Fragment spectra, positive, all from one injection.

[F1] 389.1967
{"mz_array": [95.0133, 111.0446, 119.0860, 133.1015, 145.1010, 159.1172, 161.1332, 171.1171, 173.1329, 184.8895, 189.1278, 201.1276, 219.1383, 299.1636], "intensity_array": [5, 11, 19, 49, 4, 14, 6, 14, 10, 5, 100, 11, 25, 5], "ann": ["C5H3O2+", "C6H7O2+", "C9H11+", "C10H13+", "", "C12H15+", "C12H17+", "C13H15+", "C13H17+", "", "C13H17O+", "C14H17O+ loss of C8H12O5", "C14H19O2+ loss of C8H10O4", ""]}
Call: Ion C22H29O6+, likely [M+H]+ of C22H28O6; structure open. Confidence 0.82. It comes off at 5.4 min.

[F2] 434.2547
{"mz_array": [95.0134, 111.0446, 119.0860, 133.1015, 156.0936, 159.1172, 161.1327, 171.1172, 173.1326, 189.1278, 201.1280, 219.1384, 299.1644, 311.1641], "intensity_array": [7, 19, 25, 5, 4, 15, 9, 18, 10, 100, 10, 33, 10, 3], "ann": ["C5H3O2+", "C6H7O2+", "C9H11+", "C10H13+", "", "C12H15+", "C12H17+", "C13H15+", "C13H17+", "C13H17O+", "C14H17O+", "C14H19O2+", "C19H23O3+ loss of C5H13NO3", ""]}
Call: Tentative composition C24H36NO6+. Confidence 0.88. It comes off at 5.4 min.

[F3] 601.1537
{"mz_array": [173.0423, 229.0687, 307.0580, 317.0849, 448.8887, 469.1151, 583.1371, 601.1539], "intensity_array": [1, 1, 17, 23, 1, 1, 1, 100], "ann": ["", "C8H14NaO6+", "", "C11H18NaO9+", "", "", "", "C27H30NaO14+ (precursor)"]}
Call: Ion C27H30NaO14+, likely [M+Na]+ of C27H30O14; structure open. Confidence 0.87. It comes off at 3.5 min.
Structure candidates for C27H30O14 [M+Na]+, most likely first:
  0.16 COc1ccc(-c2coc3cc(OC4OC(COC5OCC(O)C(O)C5O)C(O)C(O)C4O)cc(O)c3c2=O)cc1
  0.15 Yuankanin, COc1cc(OC2OC(COC3OCC(O)C(O)C3O)C(O)C(O)C2O)c2c(=O)cc(-c3ccc(O)cc3)oc2c1
  0.06 COc1ccc(-c2cc(=O)c3c(OC4OC(COC5OCC(O)C(O)C5O)C(O)C(O)C4O)cc(O)cc3o2)cc1
  0.06 COc1ccc2c(c1)C(=O)c1cc(OC3OC(COC4OCC(O)C(O)C4O)C(O)C(O)C3O)c(C)c(O)c1C2=O
  0.05 COc1ccc(-c2coc3cc(OC4OC(COC5OCC(O)C(O)C5O)C(O)C(O)C4O)ccc3c2=O)cc1O
  0.52 something else

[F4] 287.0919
{"mz_array": [91.0547, 107.0495, 119.0496, 123.0442, 147.0444, 165.0553, 167.0342, 185.0447, 189.0549, 193.0501, 287.0918], "intensity_array": [1, 1, 6, 2, 55, 2, 77, 3, 1, 1, 100], "ann": ["", "", "C8H7O+ loss of C8H8O4", "", "C9H7O2+ loss of C7H8O3", "", "C8H7O4+ loss of C8H8O", "C8H9O5+ loss of C8H6", "", "", "C16H15O5+ (precursor)"]}
Call: [M+H]+ of C16H14O5, probably Sakuranetin, COc1cc(O)c2c(c1)OC(c1ccc(O)cc1)CC2=O. Likely class: Flavonoids. Confidence 0.74. It comes off at 3.5 min.
Structure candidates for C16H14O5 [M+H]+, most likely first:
  0.74 Sakuranetin, COc1cc(O)c2c(c1)OC(c1ccc(O)cc1)CC2=O
  0.26 something else

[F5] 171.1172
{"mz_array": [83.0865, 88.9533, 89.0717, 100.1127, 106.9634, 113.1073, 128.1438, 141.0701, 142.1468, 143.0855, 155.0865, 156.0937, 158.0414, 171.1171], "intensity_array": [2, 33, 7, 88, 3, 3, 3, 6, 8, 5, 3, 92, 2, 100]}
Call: Ion formula C13H15+; adduct and structure open. It comes off at 4.6 min.

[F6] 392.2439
{"mz_array": [111.0446, 119.0859, 133.1017, 149.0234, 150.0272, 156.0937, 161.1328, 171.1172, 173.1333, 189.1277, 219.1387, 271.1702, 299.1646, 307.3775], "intensity_array": [47, 19, 26, 12, 6, 9, 31, 100, 6, 80, 4, 11, 15, 4], "ann": ["C6H7O2+", "C9H11+", "C10H13+", "C8H5O3+", "", "", "C12H17+", "C13H15+", "C13H17+", "C13H17O+", "", "C18H23O2+ loss of C4H11NO3", "C19H23O3+ loss of C3H11NO2", ""]}
Call: Ion C22H34NO5+, likely [M+NH4]+ of C22H30O5; structure open. Confidence 0.78. It comes off at 4.6 min.

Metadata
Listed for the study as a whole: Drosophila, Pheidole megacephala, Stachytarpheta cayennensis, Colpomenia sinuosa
Mass spectrometer: Q Exactive
Sample: latitude and longitude as deposited: 21.59 N, 157.96 W; method: C18 reverse phase, positive mode, Q Exactive; extract: methanol-water (7:3)
Project: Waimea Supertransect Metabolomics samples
